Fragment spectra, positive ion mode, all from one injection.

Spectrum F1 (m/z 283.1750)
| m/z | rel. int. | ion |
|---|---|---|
| 89.0603 | 999 | C4H9O2+ (*CCOCCO) |
| 133.0861 | 442 | C6H13O3+ (*CCOCCOCCO) |
| 283.1711 | 377 |  |
| 265.1189 | 88 |  |
| 177.1127 | 74 | C8H17O4+ (*CCOCCOCCOCCO) |
| 266.1013 | 58 |  |
| 220.0962 | 36 |  |
| 238.1068 | 34 |  |
| 237.1253 | 34 |  |
| 239.1511 | 27 |  |
| 177.0903 | 27 |  |
| 265.1552 | 26 |  |
| 87.0448 | 24 |  |
| 223.1088 | 21 |  |
| 176.1070 | 21 |  |
| 195.1251 | 20 |  |
Result: Likely Hexaethylene glycol, OCCOCCOCCOCCOCCOCCO (C12H26O7, [M+H]+). Class: Organooxygen compounds. Retention 144 s.
Candidates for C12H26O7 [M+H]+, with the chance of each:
  Hexaethylene glycol, OCCOCCOCCOCCOCCOCCO (0.83)
  something else (0.17)

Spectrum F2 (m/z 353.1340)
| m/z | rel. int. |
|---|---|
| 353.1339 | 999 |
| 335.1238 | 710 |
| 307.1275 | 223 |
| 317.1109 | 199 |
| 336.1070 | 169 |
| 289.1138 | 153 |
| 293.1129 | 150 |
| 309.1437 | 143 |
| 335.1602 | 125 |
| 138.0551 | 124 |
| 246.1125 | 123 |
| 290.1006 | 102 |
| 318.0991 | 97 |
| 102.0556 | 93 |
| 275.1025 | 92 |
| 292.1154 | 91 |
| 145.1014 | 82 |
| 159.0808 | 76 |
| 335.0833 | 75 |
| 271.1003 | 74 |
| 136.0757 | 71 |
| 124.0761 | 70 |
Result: Ion formula probably C16H21N2O7+. Retention 130 s.

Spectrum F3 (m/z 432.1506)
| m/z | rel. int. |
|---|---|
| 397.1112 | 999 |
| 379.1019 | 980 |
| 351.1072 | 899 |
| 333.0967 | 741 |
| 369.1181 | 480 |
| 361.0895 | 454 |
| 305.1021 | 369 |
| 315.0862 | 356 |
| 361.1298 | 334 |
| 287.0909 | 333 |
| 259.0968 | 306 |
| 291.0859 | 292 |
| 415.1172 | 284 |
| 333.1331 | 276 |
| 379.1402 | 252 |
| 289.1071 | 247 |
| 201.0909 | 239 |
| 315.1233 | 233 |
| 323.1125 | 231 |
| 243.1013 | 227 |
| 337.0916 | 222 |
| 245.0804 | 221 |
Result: C18H26NO11+; most likely C18H22O11 as [M+NH4]+. No structure assigned. Retention 152 s.

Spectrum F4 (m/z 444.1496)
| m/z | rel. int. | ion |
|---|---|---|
| 409.1096 | 999 |  |
| 391.0976 | 767 |  |
| 363.1076 | 751 | C18H19O8+ (loss of CH7NO3) |
| 345.0969 | 612 | C18H17O7+ (loss of CH9NO4) |
| 381.1163 | 510 |  |
| 427.1205 | 506 |  |
| 391.1405 | 415 |  |
| 317.1021 | 410 | C17H17O6+ |
| 373.0869 | 367 |  |
| 345.1339 | 322 |  |
| 373.1319 | 295 |  |
| 327.0861 | 285 |  |
| 299.0915 | 281 | C17H15O5+ |
| 409.1521 | 269 |  |
| 335.1127 | 250 | C17H19O7+ |
| 363.1447 | 250 |  |
| 271.0975 | 241 | C16H15O4+ |
| 327.1230 | 222 |  |
| 255.1012 | 219 |  |
| 301.1070 | 211 | C17H17O5+ |
| 227.1068 | 203 | C15H15O2+ |
| 303.0864 | 202 | C16H15O6+ |
Result: C19H26NO11+; most likely C19H22O11 as [M+NH4]+. No structure assigned. A better scan would help confirm this. Retention 155 s.

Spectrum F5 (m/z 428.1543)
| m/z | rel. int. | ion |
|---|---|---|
| 393.1189 | 999 | C19H21O9+ (loss of H2O + NH3) |
| 375.1062 | 542 |  |
| 347.1131 | 521 | C18H19O7+ (loss of CH7NO3) |
| 411.1322 | 515 |  |
| 329.1022 | 383 | C18H17O6+ (loss of CH9NO4) |
| 365.1254 | 374 |  |
| 301.1079 | 229 | C17H17O5+ |
| 357.0963 | 228 |  |
| 311.0914 | 195 | C18H15O5+ |
| 283.0967 | 168 | C17H15O4+ |
| 375.1458 | 165 |  |
| 213.0906 | 158 | C14H13O2+ |
| 287.0917 | 157 | C16H15O5+ |
| 319.1183 | 157 | C17H19O6+ |
| 347.0758 | 155 |  |
| 241.0852 | 154 |  |
| 329.1382 | 154 |  |
| 257.1174 | 153 | C16H17O3+ |
| 285.1126 | 151 | C17H17O4+ |
| 393.0811 | 149 |  |
| 255.1028 | 142 | C16H15O3+ |
| 392.1381 | 137 |  |
Result: C19H26NO10+; most likely C19H22O10 as [M+NH4]+. No structure assigned. Retention 147 s.

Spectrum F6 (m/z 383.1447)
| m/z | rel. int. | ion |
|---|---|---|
| 383.1446 | 999 | C17H23N2O8+ precursor |
| 245.1130 | 974 | C10H17N2O5+ |
| 365.1347 | 733 | C17H21N2O7+ (loss of H2O) |
| 366.1179 | 578 |  |
| 347.1208 | 383 |  |
| 365.0870 | 307 |  |
| 348.1108 | 272 |  |
| 319.1235 | 267 |  |
| 301.1100 | 230 |  |
| 186.1018 | 218 |  |
| 320.1143 | 209 | C16H18NO6+ (loss of CH5NO2) |
| 337.1389 | 200 |  |
| 230.0920 | 183 |  |
| 273.1115 | 175 |  |
| 323.1219 | 173 |  |
| 305.1108 | 164 | C12H19NO8+• |
| 302.1033 | 162 | C16H16NO5+ (loss of CH7NO3) |
| 227.1063 | 160 | C15H15O2+ |
| 319.0832 | 145 |  |
| 189.0914 | 144 | C12H13O2+ |
| 351.1175 | 142 |  |
| 241.0863 | 141 | C15H13O3+ |
Result: Ion formula probably C17H23N2O8+. A better scan would help confirm this. Retention 136 s.

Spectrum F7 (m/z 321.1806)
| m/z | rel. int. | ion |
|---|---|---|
| 321.1823 | 999 | C17H25N2O4+ precursor |
| 277.1545 | 380 | C15H21N2O3+ (loss of C2H4O) |
| 303.1705 | 134 | C17H23N2O3+ (loss of H2O) |
| 303.1351 | 128 |  |
| 105.0702 | 114 | C8H9+ |
| 187.1116 | 71 | C13H15O+ |
| 303.0964 | 66 |  |
| 159.1170 | 58 | C12H15+ |
| 179.0942 | 55 | C10H13NO2+• |
| 145.1013 | 48 | C11H13+ |
| 118.0503 | 40 | C4H8NO3+ |
| 275.1374 | 31 |  |
| 161.0956 | 31 | C11H13O+ |
| 289.1181 | 31 |  |
| 259.1443 | 31 | C15H19N2O2+ (loss of C2H6O2) |
| 95.0497 | 29 | C6H7O+ |
| 157.1012 | 27 | C12H13+ |
| 204.1386 | 25 | C13H18NO+ |
| 275.1001 | 24 |  |
| 102.0556 | 22 | C4H8NO2+ |
| 286.1438 | 20 | C17H20NO3+ (loss of H2O + NH3) |
| 261.1219 | 19 |  |
Result: Ion formula probably C17H25N2O4+. Retention 135 s.

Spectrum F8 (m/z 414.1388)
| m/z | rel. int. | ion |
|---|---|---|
| 379.0995 | 999 |  |
| 397.1128 | 737 | C18H21O10+ (loss of NH3) |
| 333.0973 | 585 | C17H17O7+ (loss of CH7NO3) |
| 101.0602 | 548 | C5H9O2+ |
| 361.0918 | 522 | C18H17O8+ (loss of 2 H2O + NH3) |
| 351.1067 | 521 |  |
| 361.1288 | 415 |  |
| 315.0864 | 340 | C17H15O6+ (loss of CH9NO4) |
| 287.0919 | 328 | C16H15O5+ |
| 379.1408 | 314 |  |
| 99.0445 | 267 | C5H7O2+ |
| 396.1252 | 266 |  |
| 414.1440 | 246 | C18H24NO10+ precursor |
| 315.1225 | 246 |  |
| 243.1025 | 244 | C15H15O3+ |
| 333.1336 | 226 |  |
| 343.0807 | 218 |  |
| 111.0444 | 201 | C6H7O2+ |
| 227.1065 | 180 | C15H15O2+ |
| 378.1176 | 178 |  |
| 305.1015 | 176 |  |
| 129.0911 | 174 | C7H13O2+ |
Result: C18H24NO10+; most likely C18H20O10 as [M+NH4]+. No structure assigned. Retention 130 s.

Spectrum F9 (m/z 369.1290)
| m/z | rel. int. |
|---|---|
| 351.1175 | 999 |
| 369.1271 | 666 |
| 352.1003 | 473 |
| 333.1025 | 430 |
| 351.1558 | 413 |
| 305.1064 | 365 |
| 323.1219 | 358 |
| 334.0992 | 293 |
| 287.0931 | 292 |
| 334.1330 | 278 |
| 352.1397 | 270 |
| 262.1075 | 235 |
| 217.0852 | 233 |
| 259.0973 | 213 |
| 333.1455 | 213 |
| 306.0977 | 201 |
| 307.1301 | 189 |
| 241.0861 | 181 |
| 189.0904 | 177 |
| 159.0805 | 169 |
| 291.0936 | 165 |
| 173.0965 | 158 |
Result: The ion is C16H21N2O8+. A better scan would help confirm this. Retention 145 s.

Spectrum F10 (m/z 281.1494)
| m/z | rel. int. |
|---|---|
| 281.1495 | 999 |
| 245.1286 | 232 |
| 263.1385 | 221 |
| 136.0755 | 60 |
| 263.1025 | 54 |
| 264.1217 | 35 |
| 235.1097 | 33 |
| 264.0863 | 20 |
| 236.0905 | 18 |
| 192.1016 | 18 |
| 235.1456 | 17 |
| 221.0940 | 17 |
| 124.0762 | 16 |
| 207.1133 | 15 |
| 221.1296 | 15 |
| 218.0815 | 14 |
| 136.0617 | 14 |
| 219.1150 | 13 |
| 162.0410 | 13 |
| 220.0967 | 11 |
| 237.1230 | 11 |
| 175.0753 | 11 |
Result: The ion is C14H21N2O4+. Retention 126 s.

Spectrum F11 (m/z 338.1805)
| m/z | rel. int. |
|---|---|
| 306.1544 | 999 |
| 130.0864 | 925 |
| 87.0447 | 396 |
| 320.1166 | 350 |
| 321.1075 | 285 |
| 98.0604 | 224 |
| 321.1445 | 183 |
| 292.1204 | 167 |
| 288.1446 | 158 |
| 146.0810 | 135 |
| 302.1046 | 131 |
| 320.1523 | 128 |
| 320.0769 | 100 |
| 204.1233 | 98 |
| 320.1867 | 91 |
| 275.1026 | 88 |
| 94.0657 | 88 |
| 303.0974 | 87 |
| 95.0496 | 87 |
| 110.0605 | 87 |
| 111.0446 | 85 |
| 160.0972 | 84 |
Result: C14H28NO8+; most likely C14H27NO8 as [M+H]+. No structure assigned. Retention 131 s.

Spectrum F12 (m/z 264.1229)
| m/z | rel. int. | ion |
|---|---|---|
| 264.1239 | 999 | C14H18NO4+ precursor |
| 246.1119 | 121 |  |
| 218.1177 | 63 | C13H16NO2+ (loss of CH2O2) |
| 126.0554 | 32 | C6H8NO2+ |
| 160.1123 | 28 | C11H14N+ |
| 214.1066 | 26 |  |
| 196.0972 | 26 | C10H14NO3+ (loss of C4H4O) |
| 246.1508 | 26 |  |
| 128.0706 | 26 | C6H10NO2+ |
| 111.0445 | 25 | C6H7O2+ |
| 232.1180 | 25 |  |
| 204.1019 | 24 | C12H14NO2+ (loss of C2H4O2) |
| 140.0704 | 23 | C7H10NO2+ |
| 84.0449 | 22 | C4H6NO+ |
| 152.0706 | 22 | C8H10NO2+ |
| 222.1111 | 19 |  |
| 246.0753 | 19 |  |
| 247.1080 | 18 |  |
| 110.0605 | 17 | C6H8NO+ |
| 220.1338 | 16 | C13H18NO2+ (loss of CO2) |
| 182.0813 | 15 | C9H12NO3+ (loss of C5H6O) |
| 232.0973 | 13 | C13H14NO3+ (loss of CH4O) |
Result: The ion is C14H18NO4+. Retention 123 s.

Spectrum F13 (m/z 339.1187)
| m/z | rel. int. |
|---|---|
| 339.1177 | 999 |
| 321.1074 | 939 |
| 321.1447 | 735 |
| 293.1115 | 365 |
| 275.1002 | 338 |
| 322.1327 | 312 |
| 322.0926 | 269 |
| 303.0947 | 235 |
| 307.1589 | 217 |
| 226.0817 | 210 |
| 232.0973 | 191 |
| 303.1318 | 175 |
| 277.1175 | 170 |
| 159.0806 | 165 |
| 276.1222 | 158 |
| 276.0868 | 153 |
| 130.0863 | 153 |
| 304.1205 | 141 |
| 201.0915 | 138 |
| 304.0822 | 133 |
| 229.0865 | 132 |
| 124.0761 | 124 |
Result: Ion formula probably C15H19N2O7+. Retention 128 s.

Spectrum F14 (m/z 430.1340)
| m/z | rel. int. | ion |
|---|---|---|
| 395.0902 | 999 |  |
| 349.0921 | 827 | C17H17O8+ (loss of CH7NO3) |
| 377.0867 | 770 | C18H17O9+ (loss of 2 H2O + NH3) |
| 377.1249 | 707 |  |
| 331.1183 | 625 |  |
| 367.1021 | 595 |  |
| 395.1360 | 588 |  |
| 331.0812 | 547 | C17H15O7+ (loss of CH9NO4) |
| 413.1012 | 481 |  |
| 349.1295 | 419 |  |
| 359.1145 | 360 |  |
| 303.0870 | 340 | C16H15O6+ |
| 313.1076 | 328 |  |
| 285.1123 | 312 | C17H17O4+ |
| 321.0984 | 264 | C16H17O7+ |
| 359.0729 | 262 |  |
| 275.0929 | 244 | C15H15O5+ |
| 201.0919 | 239 | C13H13O2+ |
| 303.1232 | 235 | C17H19O5+ |
| 231.1017 | 230 | C14H15O3+ |
| 243.1017 | 223 | C15H15O3+ |
| 259.0974 | 214 | C15H15O4+ |
Result: C18H24NO11+; most likely C18H20O11 as [M+NH4]+. No structure assigned. Retention 131 s.

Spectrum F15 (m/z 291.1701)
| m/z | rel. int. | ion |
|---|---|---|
| 273.1597 | 999 | C16H21N2O2+ (loss of H2O) |
| 291.1711 | 690 | C16H23N2O3+ precursor |
| 273.1250 | 46 |  |
| 202.1225 | 36 |  |
| 273.0870 | 32 |  |
| 255.1490 | 30 |  |
| 245.1305 | 25 |  |
Result: [M+H]+ of C16H22N2O3; a weak lead is Procaterol, CCC(NC(C)C)C(O)c1ccc(O)c2nc(O)ccc12 or something close to it. Retention 124 s.
Candidates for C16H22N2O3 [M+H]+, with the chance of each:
  Procaterol, CCC(NC(C)C)C(O)c1ccc(O)c2nc(O)ccc12 (0.39)
  CC1CC23NC4CCN2C(=O)CCC32C(CC(=O)C42)C1O (in silico) (0.03)
  something else (0.58)

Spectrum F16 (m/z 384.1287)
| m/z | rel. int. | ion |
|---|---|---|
| 366.1165 | 999 |  |
| 349.1304 | 983 |  |
| 367.1476 | 852 |  |
| 349.0930 | 843 | C17H17O8+ (loss of H2O + NH3) |
| 331.1188 | 685 |  |
| 367.1061 | 642 |  |
| 303.0865 | 587 | C16H15O6+ (loss of CH7NO3) |
| 320.1143 | 539 | C16H18NO6+ (loss of CH2O2 + H2O) |
| 348.1071 | 532 |  |
| 321.0991 | 514 |  |
| 303.1234 | 476 |  |
| 285.1123 | 448 |  |
| 331.0815 | 409 | C17H15O7+ (loss of 2 H2O + NH3) |
| 338.1253 | 401 | C16H20NO7+ (loss of CH2O2) |
| 384.1309 | 365 | C17H22NO9+ precursor |
| 321.1359 | 317 |  |
| 257.1169 | 307 | C16H17O3+ |
| 213.0919 | 281 | C14H13O2+ |
| 257.0809 | 271 | C15H13O4+ |
| 111.0446 | 268 | C6H7O2+ |
| 348.1506 | 258 |  |
| 239.1073 | 251 | C16H15O2+ |
Result: Ion formula probably C17H22NO9+. Retention 157 s.

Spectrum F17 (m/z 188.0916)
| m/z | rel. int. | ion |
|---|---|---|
| 146.0601 | 999 |  |
| 128.0707 | 691 | C6H10NO2+ (loss of C2H4O2) |
| 146.0808 | 541 | C6H12NO3+ (loss of C2H2O) |
| 114.0552 | 317 | C5H8NO2+ (loss of C3H6O2) |
| 118.0653 | 284 |  |
| 156.0655 | 249 | C7H10NO3+ (loss of CH4O) |
| 144.0808 | 180 |  |
| 86.0606 | 130 | C4H8NO+ |
| 96.0448 | 102 | C5H6NO+ (loss of C3H8O3) |
| 170.0600 | 80 |  |
| 142.0862 | 60 | C7H12NO2+ (loss of CH2O2) |
| 188.0913 | 54 | C8H14NO4+ precursor |
| 82.0293 | 38 |  |
| 142.0500 | 34 |  |
| 143.0731 | 31 |  |
| 142.0654 | 31 |  |
| 129.0547 | 25 |  |
| 170.0813 | 23 |  |
| 98.0605 | 23 |  |
Result: The ion is C8H14NO4+. Retention 158 s.

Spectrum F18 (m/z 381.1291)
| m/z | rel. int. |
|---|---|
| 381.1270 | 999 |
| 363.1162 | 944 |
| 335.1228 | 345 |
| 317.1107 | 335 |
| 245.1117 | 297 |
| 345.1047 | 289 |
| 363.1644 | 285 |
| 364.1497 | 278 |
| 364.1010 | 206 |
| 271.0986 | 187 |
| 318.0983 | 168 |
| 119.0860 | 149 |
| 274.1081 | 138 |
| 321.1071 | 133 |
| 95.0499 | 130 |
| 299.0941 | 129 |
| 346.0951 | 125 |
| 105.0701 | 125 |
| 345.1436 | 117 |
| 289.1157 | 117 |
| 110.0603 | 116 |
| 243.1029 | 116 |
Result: Small ions: 119.0860 C9H11+, 110.0603 C6H8NO+, 105.0701 C8H9+. No confident formula. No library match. Retention 123 s.

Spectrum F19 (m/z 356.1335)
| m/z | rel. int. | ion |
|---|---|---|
| 339.1141 | 999 |  |
| 338.1247 | 834 | C16H20NO7+ (loss of H2O) |
| 321.0993 | 832 |  |
| 356.1352 | 665 | C16H22NO8+ precursor |
| 85.0289 | 567 | C4H5O2+ |
| 320.1143 | 465 | C16H18NO6+ (loss of 2 H2O) |
| 293.1074 | 376 |  |
| 111.0444 | 358 | C6H7O2+ |
| 303.0879 | 351 | C16H15O6+ (loss of 2 H2O + NH3) |
| 275.0930 | 341 | C15H15O5+ (loss of CH7NO3) |
| 338.0874 | 333 |  |
| 127.0394 | 330 | C6H7O3+ |
| 292.0833 | 306 | C14H14NO6+ (loss of C2H8O2) |
| 87.0446 | 300 | C4H7O2+ |
| 99.0446 | 295 | C5H7O2+ |
| 321.1362 | 292 |  |
| 320.0783 | 290 |  |
| 292.1198 | 288 |  |
| 194.1037 | 268 | C7H16NO5+ |
| 83.0497 | 255 | C5H7O+ |
| 253.0704 | 230 | C12H13O6+ |
| 155.0341 | 226 | C7H7O4+ |
Result: The ion is C16H22NO8+. Retention 137 s.

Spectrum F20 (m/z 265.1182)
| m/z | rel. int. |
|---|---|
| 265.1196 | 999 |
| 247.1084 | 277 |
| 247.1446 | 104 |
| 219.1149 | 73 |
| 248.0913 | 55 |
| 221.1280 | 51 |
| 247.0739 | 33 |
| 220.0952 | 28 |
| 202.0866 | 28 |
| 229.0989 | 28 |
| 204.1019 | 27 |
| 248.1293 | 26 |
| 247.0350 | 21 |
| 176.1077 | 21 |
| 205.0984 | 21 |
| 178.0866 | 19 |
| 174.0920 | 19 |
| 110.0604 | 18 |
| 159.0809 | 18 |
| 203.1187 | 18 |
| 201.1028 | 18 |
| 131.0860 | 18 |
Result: The ion is C13H17N2O4+. Retention 129 s.

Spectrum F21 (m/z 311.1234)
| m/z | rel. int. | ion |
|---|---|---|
| 311.1239 | 999 | C14H19N2O6+ precursor |
| 293.1129 | 656 |  |
| 293.1494 | 291 |  |
| 294.0974 | 257 | C14H16NO6+ (loss of NH3) |
| 265.1178 | 239 |  |
| 248.0912 | 162 |  |
| 266.1015 | 156 |  |
| 275.1017 | 146 |  |
| 247.1066 | 137 |  |
| 249.1243 | 132 | C13H17N2O3+ (loss of CH2O3) |
| 124.0758 | 115 | C7H10NO+ |
| 251.1038 | 114 | C12H15N2O4+ (loss of C2H4O2) |
| 232.0964 | 109 | C13H14NO3+ (loss of CH5NO3) |
| 276.0869 | 105 | C14H14NO5+ (loss of H2O + NH3) |
| 204.1016 | 104 | C12H14NO2+ |
| 136.0755 | 96 | C8H10NO+ |
| 275.1374 | 91 |  |
| 161.0957 | 90 | C11H13O+ |
| 220.0972 | 82 | C12H14NO3+ (loss of C2H5NO3) |
| 294.1359 | 82 |  |
| 159.0800 | 81 | C11H11O+ |
| 222.1121 | 79 | C12H16NO3+ (loss of C2H3NO3) |
Result: C14H19N2O6+; most likely C14H18N2O6 as [M+H]+. No structure assigned. Retention 125 s.

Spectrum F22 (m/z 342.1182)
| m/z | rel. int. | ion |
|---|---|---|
| 324.1085 | 999 | C15H18NO7+ (loss of H2O) |
| 325.1357 | 766 |  |
| 127.0392 | 654 | C6H7O3+ |
| 307.1205 | 581 |  |
| 278.1033 | 552 | C14H16NO5+ (loss of CH2O2 + H2O) |
| 306.0984 | 533 | C15H16NO6+ (loss of 2 H2O) |
| 342.1200 | 518 | C15H20NO8+ precursor |
| 325.0970 | 511 |  |
| 324.1453 | 444 |  |
| 111.0444 | 442 | C6H7O2+ |
| 85.0291 | 436 | C4H5O2+ |
| 296.1097 | 428 |  |
| 307.0826 | 412 | C15H15O7+ (loss of H2O + NH3) |
| 87.0445 | 405 | C4H7O2+ |
| 261.1111 | 313 |  |
| 289.1087 | 300 |  |
| 169.0500 | 260 | C8H9O4+ |
| 139.0395 | 259 | C7H7O3+ |
| 260.0911 | 259 |  |
| 99.0443 | 249 | C5H7O2+ |
| 129.0547 | 248 | C6H9O3+ |
| 261.0770 | 240 | C14H13O5+ (loss of CH7NO3) |
Result: C15H20NO8+; most likely C15H19NO8 as [M+H]+. No structure assigned. Retention 135 s.

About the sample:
Source given for the study: environmental samples
MS platform: Q Exactive
Preparation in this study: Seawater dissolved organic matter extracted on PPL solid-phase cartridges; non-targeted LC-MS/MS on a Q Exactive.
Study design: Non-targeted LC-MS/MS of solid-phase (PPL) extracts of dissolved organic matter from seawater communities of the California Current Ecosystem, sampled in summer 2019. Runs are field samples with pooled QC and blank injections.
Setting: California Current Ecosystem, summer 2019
Extract: PPL solid-phase extraction
Material: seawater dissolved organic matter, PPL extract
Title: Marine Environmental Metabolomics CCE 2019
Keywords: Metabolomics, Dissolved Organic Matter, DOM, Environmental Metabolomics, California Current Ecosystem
